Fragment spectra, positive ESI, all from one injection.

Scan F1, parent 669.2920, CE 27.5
67.0551 <0.05> = C5H7+
81.0707 <0.05> = C6H9+
421.2011 <0.05> = C26H29O5+
435.2191 <0.07> = C28H27N4O+
436.2268 <0.05> = C30H30NO2+
449.2362 <0.07> = C31H31NO2+•
463.2073 <0.15>
476.2203 <0.04>
495.2363 <0.08> = C27H33N3O6+•
507.2440 <0.04>
523.2714 <0.28>
550.2571 <0.06>
577.2447 <0.04> = C34H33N4O5+
582.2844 <0.34>
609.2711 <0.22> = C35H37N4O6+
637.2661 <0.21> = C36H37N4O7+
651.2831 <0.05> = C37H39N4O7+
669.2922 <1.00> = precursor
Assignment: Ion C37H41N4O8+, likely [M+H]+ of C37H40N4O8; structure open. Class: Tetrapyrroles and derivatives.

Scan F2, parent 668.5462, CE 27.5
55.0551 <0.24> = C4H7+
67.0551 <0.49> = C5H7+
69.0707 <0.37> = C5H9+
79.0550 <0.33> = C6H7+
81.0706 <0.51> = C6H9+
83.0862 <0.22> = C6H11+
91.0548 <0.19> = C7H7+
93.0704 <0.39> = C7H9+
95.0861 <0.33> = C7H11+
97.1016 <0.13> = C7H13+
107.0859 <0.17> = C8H11+
109.1015 <0.14> = C8H13+
121.1014 <0.14> = C9H13+
135.1169 <0.11> = C10H15+
149.1324 <0.12> = C11H17+
269.1747 <0.11> = C15H25O4+
339.2895 <0.42> = C21H39O3+
533.4203 <1.00>
Assignment: Ion formula probably C39H74NO7+.

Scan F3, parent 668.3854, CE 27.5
55.0551 <0.08> = C4H7+
57.0344 <0.13> = C3H5O+
67.0551 <0.76> = C5H7+
81.0342 <0.57> = C5H5O+
81.0705 <0.14> = C6H9+
83.0862 <0.17> = C6H11+
91.0549 <0.16> = C7H7+
93.0706 <0.09> = C7H9+
95.0498 <0.19> = C6H7O+
109.1016 <0.77> = C8H13+
119.0859 <0.15> = C9H11+
155.1068 <0.10> = C9H15O2+
173.1174 <0.19> = C9H17O3+
193.1226 <0.21> = C12H17O2+
229.1436 <0.97> = C12H21O4+
267.1593 <0.96> = C15H23O4+
403.2491 <0.11>
421.2588 <1.00>
Assignment: Ion C31H58NO14+, likely [M+NH4]+ of C31H54O14; structure open.

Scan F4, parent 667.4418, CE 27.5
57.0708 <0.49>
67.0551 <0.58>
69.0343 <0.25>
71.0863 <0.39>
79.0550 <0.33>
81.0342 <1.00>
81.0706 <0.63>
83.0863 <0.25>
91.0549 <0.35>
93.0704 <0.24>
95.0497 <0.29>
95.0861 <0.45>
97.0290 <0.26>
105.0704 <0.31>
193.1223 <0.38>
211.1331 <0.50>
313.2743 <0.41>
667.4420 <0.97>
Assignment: By mass alone: 105.0704 C8H9+, 97.0290 C5H5O2+, 95.0861 C7H11+, 95.0497 C6H7O+, 93.0704 C7H9+, 91.0549 C7H7+. Often a marker: 91.0549 (benzyl or tropylium); isomers are possible.

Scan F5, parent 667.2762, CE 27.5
55.0551 <0.11> = C4H7+
67.0551 <0.12> = C5H7+
79.0549 <0.11> = C6H7+
81.0705 <0.14> = C6H9+
95.0861 <0.10> = C7H11+
405.2089 <0.10> = C27H25N4+
465.2297 <0.12> = C29H29N4O2+
493.2226 <0.39>
521.2568 <0.12>
551.2683 <0.11> = C35H37NO5+•
565.2446 <0.24> = C33H33N4O5+
575.2295 <0.11> = C34H31N4O5+
579.2610 <0.21> = C34H35N4O5+
580.2684 <1.00>
607.2553 <0.54> = C35H35N4O6+
635.2501 <0.30> = C36H35N4O7+
649.2674 <0.12> = C37H37N4O7+
667.2778 <0.76> = precursor
Assignment: Ion C37H39N4O8+, likely [M+H]+ of C37H38N4O8; structure open. Class: Tetrapyrroles and derivatives.

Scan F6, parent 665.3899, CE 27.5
55.0551 <0.31> = C4H7+
67.0551 <1.00> = C5H7+
69.0343 <0.25> = C4H5O+
79.0550 <0.42> = C6H7+
81.0342 <0.53> = C5H5O+
81.0706 <0.52> = C6H9+
91.0548 <0.40> = C7H7+
93.0705 <0.36> = C7H9+
95.0861 <0.27> = C7H11+
105.0704 <0.34> = C8H9+
107.0860 <0.26> = C8H11+
109.1016 <0.65> = C8H13+
119.0859 <0.27> = C9H11+
131.0859 <0.20> = C10H11+
229.1434 <0.22> = C12H21O4+
275.2009 <0.52> = C18H27O2+
503.3386 <0.23> = C30H47O6+
665.3900 <0.28> = precursor
Assignment: Ion formula probably C36H57O11+.

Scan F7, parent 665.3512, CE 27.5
55.0551 <0.06> = C4H7+
67.0551 <0.24> = C5H7+
69.0344 <0.06> = C4H5O+
69.0707 <0.07> = C5H9+
79.0550 <0.11> = C6H7+
81.0342 <0.12> = C5H5O+
81.0706 <0.18> = C6H9+
91.0548 <0.09> = C7H7+
93.0705 <0.13> = C7H9+
95.0862 <0.08> = C7H11+
105.0704 <0.10> = C8H9+
107.0861 <0.06> = C8H11+
109.1017 <0.13> = C8H13+
119.0859 <0.07> = C9H11+
275.2010 <0.11> = C18H27O2+
453.2097 <0.13> = C21H34NaO9+
503.3370 <0.06> = C30H47O6+
665.3507 <1.00> = precursor
Assignment: Ion C33H54NaO12+, likely [M+Na]+ of C33H54O12; structure open.

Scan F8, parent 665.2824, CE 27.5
249.1023 <0.21> = C16H13N2O+
263.1183 <1.00> = C17H15N2O+
277.0974 <0.23> = C17H13N2O2+
279.1129 <0.30> = C17H15N2O2+
291.1131 <0.41> = C18H15N2O2+
295.1080 <0.21> = C17H15N2O3+
309.1234 <0.43> = C18H17N2O3+
323.1396 <0.65> = C19H19N2O3+
336.1107 <0.52> = C19H16N2O4+•
337.1176 <0.21> = C19H17N2O4+
367.1287 <0.33> = C20H19N2O5+
368.1371 <0.51> = C20H20N2O5+•
369.1445 <0.58> = C20H21N2O5+
370.1525 <0.16> = C20H22N2O5+•
478.1968 <0.19> = C26H28N3O6+
508.2083 <0.99> = C27H30N3O7+
510.2238 <0.47> = C27H32N3O7+
615.2437 <0.24>
Assignment: Ion C34H41N4O10+, likely [M+H]+ of C34H40N4O10; structure open.

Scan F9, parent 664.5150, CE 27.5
55.0551 <0.46> = C4H7+
67.0551 <0.75> = C5H7+
69.0707 <0.33> = C5H9+
79.0551 <0.47> = C6H7+
81.0706 <0.66> = C6H9+
83.0863 <0.32> = C6H11+
91.0548 <0.34> = C7H7+
93.0706 <0.36> = C7H9+
95.0862 <0.52> = C7H11+
97.1018 <0.54> = C7H13+
105.0703 <0.28> = C8H9+
107.0860 <0.47> = C8H11+
109.1016 <0.28> = C8H13+
125.0964 <0.43> = C8H13O+
227.1281 <1.00> = C12H19O4+
275.2011 <0.31> = C18H27O2+
337.2739 <0.34> = C21H37O3+
611.4691 <0.26> = C39H63O5+
Assignment: Ion formula probably C39H70NO7+.

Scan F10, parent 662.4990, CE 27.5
55.0550 <0.23> = C4H7+
67.0552 <0.58> = C5H7+
69.0705 <0.22> = C5H9+
79.0550 <0.49> = C6H7+
81.0707 <0.60> = C6H9+
87.0447 <1.00> = C4H7O2+
91.0549 <0.46> = C7H7+
93.0705 <0.62> = C7H9+
95.0863 <0.45> = C7H11+
105.0706 <0.42> = C8H9+
107.0859 <0.33> = C8H11+
109.1017 <0.26> = C8H13+
119.0857 <0.34> = C9H11+
133.1010 <0.27> = C10H13+
179.1431 <0.38> = C12H19O+
277.2160 <0.33> = C18H29O2+
333.2418 <0.24> = C21H33O3+
609.4474 <0.28>
Assignment: Ion formula probably C39H68NO7+.

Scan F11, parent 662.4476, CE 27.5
55.0551 <0.16> = C4H7+
57.0344 <0.11> = C3H5O+
67.0551 <0.64> = C5H7+
69.0707 <0.17> = C5H9+
79.0551 <0.08> = C6H7+
81.0706 <0.21> = C6H9+
83.0862 <0.15> = C6H11+
91.0550 <0.06> = C7H7+
93.0705 <0.09> = C7H9+
95.0862 <0.14> = C7H11+
97.1017 <0.06> = C7H13+
109.1017 <0.61> = C8H13+
121.1015 <0.07> = C9H13+
155.1069 <0.05> = C9H15O2+
173.1175 <0.18> = C9H17O3+
229.1437 <1.00> = C12H21O4+
311.2582 <0.76> = C19H35O3+
465.3582 <0.63> = C28H49O5+
Assignment: Ion formula probably C34H64NO11+.

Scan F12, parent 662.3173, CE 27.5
91.0549 <0.05> = C7H7+
103.0547 <0.02>
105.0703 <0.03>
106.0418 <0.05>
119.0495 <0.03>
121.0651 <0.09> = C8H9O+
123.0443 <0.04>
133.0649 <0.03>
137.0599 <0.04> = C8H9O2+
147.0443 <0.03>
149.0599 <0.12> = C9H9O2+
151.0755 <0.03>
167.0704 <1.00> = C9H11O3+
177.0548 <0.05> = C10H9O3+
181.0860 <0.12> = C10H13O3+
193.0861 <0.13> = C11H13O3+
209.0809 <0.13> = C11H13O4+
211.0966 <0.49> = C11H15O4+
Assignment: Ion formula probably C34H48NO12+.

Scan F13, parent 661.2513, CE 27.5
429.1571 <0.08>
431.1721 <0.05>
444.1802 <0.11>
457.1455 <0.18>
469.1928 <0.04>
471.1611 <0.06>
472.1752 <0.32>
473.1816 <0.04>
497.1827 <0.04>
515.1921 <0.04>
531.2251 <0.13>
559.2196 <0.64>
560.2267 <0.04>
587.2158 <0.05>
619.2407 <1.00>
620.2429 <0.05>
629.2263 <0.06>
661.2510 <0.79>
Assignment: Precursor loses C2H2O to 619.2407. Formula candidates: C34H37N4O10+ 0.13.

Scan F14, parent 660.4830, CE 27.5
55.0550 <0.33> = C4H7+
67.0551 <0.96> = C5H7+
69.0707 <0.47> = C5H9+
79.0549 <0.80> = C6H7+
81.0706 <0.92> = C6H9+
91.0548 <0.83> = C7H7+
93.0704 <0.93> = C7H9+
95.0860 <0.53> = C7H11+
105.0704 <1.00> = C8H9+
107.0862 <0.50> = C8H11+
119.0858 <0.52> = C9H11+
121.1014 <0.38> = C9H13+
133.1017 <0.47> = C10H13+
179.1428 <0.39> = C12H19O+
275.2007 <0.51> = C18H27O2+
333.2419 <0.34> = C21H33O3+
607.4349 <0.43> = C39H59O5+
642.4446 <0.64>
Assignment: Ion formula probably C39H66NO7+.

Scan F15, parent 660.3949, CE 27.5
55.0551 <0.11> = C4H7+
67.0551 <0.38> = C5H7+
69.0707 <0.13> = C5H9+
79.0549 <0.24> = C6H7+
81.0706 <0.45> = C6H9+
83.0861 <0.11> = C6H11+
91.0548 <0.16> = C7H7+
93.0705 <0.33> = C7H9+
95.0862 <0.14> = C7H11+
107.0860 <0.22> = C8H11+
121.1015 <0.10> = C9H13+
133.1015 <0.09> = C10H13+
135.1170 <0.07> = C10H15+
149.1326 <0.16> = C11H17+
159.1169 <0.07> = C12H15+
195.1382 <0.08> = C12H19O2+
269.1748 <0.45> = C15H25O4+
463.3058 <1.00> = C27H43O6+
Assignment: Ion C33H58NO12+, likely [M+NH4]+ of C33H54O12; structure open.

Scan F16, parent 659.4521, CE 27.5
55.0552 <0.42> = C4H7+
67.0551 <0.90> = C5H7+
69.0707 <0.35> = C5H9+
79.0550 <0.80> = C6H7+
81.0706 <1.00> = C6H9+
91.0549 <0.61> = C7H7+
93.0705 <0.66> = C7H9+
95.0861 <0.50> = C7H11+
97.0654 <0.28> = C6H9O+
105.0704 <0.61> = C8H9+
107.0861 <0.46> = C8H11+
109.1016 <0.29> = C8H13+
119.0859 <0.46> = C9H11+
131.0858 <0.30> = C10H11+
133.1014 <0.34> = C10H13+
145.1014 <0.32> = C11H13+
275.2009 <0.90> = C18H27O2+
349.2378 <0.48> = C21H33O4+
Assignment: Ion formula probably C39H63O8+.

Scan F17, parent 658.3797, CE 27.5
55.0551 <0.36> = C4H7+
67.0551 <0.92> = C5H7+
69.0706 <0.44> = C5H9+
79.0550 <0.67> = C6H7+
81.0341 <0.52> = C5H5O+
81.0706 <0.93> = C6H9+
83.0499 <0.31> = C5H7O+
91.0549 <0.71> = C7H7+
93.0704 <0.51> = C7H9+
95.0861 <0.52> = C7H11+
105.0704 <0.53> = C8H9+
119.0858 <0.38> = C9H11+
121.1014 <0.42> = C9H13+
129.0701 <0.44> = C10H9+
131.0854 <0.32> = C10H11+
143.0856 <0.39> = C11H11+
443.2795 <1.00>
461.2901 <0.78> = C27H41O6+
Assignment: Ion formula probably C33H56NO12+.

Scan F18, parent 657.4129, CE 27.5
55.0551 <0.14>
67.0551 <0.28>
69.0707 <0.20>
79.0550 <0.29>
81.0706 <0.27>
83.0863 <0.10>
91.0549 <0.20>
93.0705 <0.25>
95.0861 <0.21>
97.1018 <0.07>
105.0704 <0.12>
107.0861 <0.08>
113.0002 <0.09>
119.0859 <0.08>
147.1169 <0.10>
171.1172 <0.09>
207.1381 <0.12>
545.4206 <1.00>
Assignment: By mass alone: 171.1172 C13H15+, 147.1169 C11H15+, 119.0859 C9H11+, 107.0861 C8H11+, 105.0704 C8H9+, 97.1018 C7H13+, 95.0861 C7H11+, 93.0705 C7H9+, 91.0549 C7H7+. Often a marker: 91.0549 (benzyl or tropylium); isomers are possible.

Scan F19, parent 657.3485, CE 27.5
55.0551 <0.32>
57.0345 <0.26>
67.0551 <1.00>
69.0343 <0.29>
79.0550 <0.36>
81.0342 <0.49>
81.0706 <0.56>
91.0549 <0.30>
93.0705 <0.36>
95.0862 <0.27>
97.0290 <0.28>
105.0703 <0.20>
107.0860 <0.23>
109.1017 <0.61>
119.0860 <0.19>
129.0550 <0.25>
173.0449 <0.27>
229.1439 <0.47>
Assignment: By mass alone: 173.0449 C7H9O5+, 129.0550 C6H9O3+, 119.0860 C9H11+, 109.1017 C8H13+, 107.0860 C8H11+, 105.0703 C8H9+, 97.0290 C5H5O2+, 95.0862 C7H11+, 93.0705 C7H9+, 91.0549 C7H7+. Often a marker: 91.0549 (benzyl or tropylium); isomers are possible.

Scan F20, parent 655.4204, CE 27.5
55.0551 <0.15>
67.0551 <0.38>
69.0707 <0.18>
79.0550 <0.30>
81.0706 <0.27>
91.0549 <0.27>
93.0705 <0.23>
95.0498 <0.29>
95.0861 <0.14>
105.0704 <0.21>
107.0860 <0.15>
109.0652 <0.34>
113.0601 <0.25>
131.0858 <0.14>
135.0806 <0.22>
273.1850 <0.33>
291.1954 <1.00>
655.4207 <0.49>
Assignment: By mass alone: 135.0806 C9H11O+, 131.0858 C10H11+, 113.0601 C6H9O2+, 109.0652 C7H9O+, 107.0860 C8H11+, 105.0704 C8H9+, 95.0861 C7H11+, 95.0498 C6H7O+, 93.0705 C7H9+, 91.0549 C7H7+. Often a marker: 91.0549 (benzyl or tropylium); isomers are possible.

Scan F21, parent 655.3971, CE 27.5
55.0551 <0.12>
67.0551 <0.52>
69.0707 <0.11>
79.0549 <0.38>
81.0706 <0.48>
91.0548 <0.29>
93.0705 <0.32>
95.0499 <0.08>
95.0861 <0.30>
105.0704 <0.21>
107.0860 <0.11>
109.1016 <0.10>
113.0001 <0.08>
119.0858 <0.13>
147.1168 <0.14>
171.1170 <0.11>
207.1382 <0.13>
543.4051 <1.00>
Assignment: By mass alone: 171.1170 C13H15+, 147.1168 C11H15+, 119.0858 C9H11+, 109.1016 C8H13+, 107.0860 C8H11+, 105.0704 C8H9+, 95.0861 C7H11+, 93.0705 C7H9+, 91.0548 C7H7+. Often a marker: 91.0548 (benzyl or tropylium); isomers are possible.

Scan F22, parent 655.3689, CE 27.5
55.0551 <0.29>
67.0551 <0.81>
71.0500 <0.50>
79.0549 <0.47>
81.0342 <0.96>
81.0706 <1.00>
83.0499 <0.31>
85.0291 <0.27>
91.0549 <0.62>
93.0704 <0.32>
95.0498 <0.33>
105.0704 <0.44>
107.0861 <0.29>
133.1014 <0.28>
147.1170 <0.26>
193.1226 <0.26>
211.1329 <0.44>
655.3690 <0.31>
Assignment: By mass alone: 147.1170 C11H15+, 133.1014 C10H13+, 107.0861 C8H11+, 105.0704 C8H9+, 95.0498 C6H7O+, 93.0704 C7H9+, 91.0549 C7H7+. Often a marker: 91.0549 (benzyl or tropylium); isomers are possible.

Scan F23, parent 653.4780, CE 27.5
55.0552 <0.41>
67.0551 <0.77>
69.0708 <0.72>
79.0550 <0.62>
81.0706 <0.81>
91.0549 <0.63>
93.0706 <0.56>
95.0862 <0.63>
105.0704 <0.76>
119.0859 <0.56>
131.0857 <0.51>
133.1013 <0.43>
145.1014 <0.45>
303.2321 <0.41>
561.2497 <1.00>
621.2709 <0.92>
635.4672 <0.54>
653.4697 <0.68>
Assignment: Precursor loses H2O to 635.4672. By mass alone: 145.1014 C11H13+, 133.1013 C10H13+, 131.0857 C10H11+, 119.0859 C9H11+, 105.0704 C8H9+, 95.0862 C7H11+, 93.0706 C7H9+.

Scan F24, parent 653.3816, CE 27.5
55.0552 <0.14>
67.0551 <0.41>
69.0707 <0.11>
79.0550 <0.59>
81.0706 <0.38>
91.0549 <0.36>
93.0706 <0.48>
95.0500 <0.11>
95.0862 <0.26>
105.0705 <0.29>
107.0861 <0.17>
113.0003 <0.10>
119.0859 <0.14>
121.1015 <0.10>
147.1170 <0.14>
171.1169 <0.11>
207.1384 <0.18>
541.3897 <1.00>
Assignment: By mass alone: 171.1169 C13H15+, 147.1170 C11H15+, 121.1015 C9H13+, 119.0859 C9H11+, 107.0861 C8H11+, 105.0705 C8H9+, 95.0862 C7H11+, 93.0706 C7H9+, 91.0549 C7H7+. Often a marker: 91.0549 (benzyl or tropylium); isomers are possible.

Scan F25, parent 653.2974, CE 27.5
67.0551 <0.18> = C5H7+
79.0550 <0.21> = C6H7+
81.0706 <0.16> = C6H9+
91.0547 <0.12> = C7H7+
93.0706 <0.15> = C7H9+
405.2076 <0.13>
419.2251 <0.12>
479.2451 <0.41>
507.2765 <0.26>
537.2493 <0.10> = C32H33N4O4+
541.3900 <0.38>
551.2656 <0.42> = C33H35N4O4+
565.2820 <0.21> = C34H37N4O4+
566.2895 <0.95>
593.2763 <0.13> = C35H37N4O5+
621.2714 <0.20> = C36H37N4O6+
635.2864 <0.10> = C37H39N4O6+
653.2977 <1.00> = precursor
Assignment: Ion formula probably C37H41N4O7+. The call may need more than this one scan.

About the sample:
Organism listed for the study: Saraca dives
MS platform: Q Exactive
Dataset: Reference metabolome of Saraca dives, several tissues, redundant spectra removed
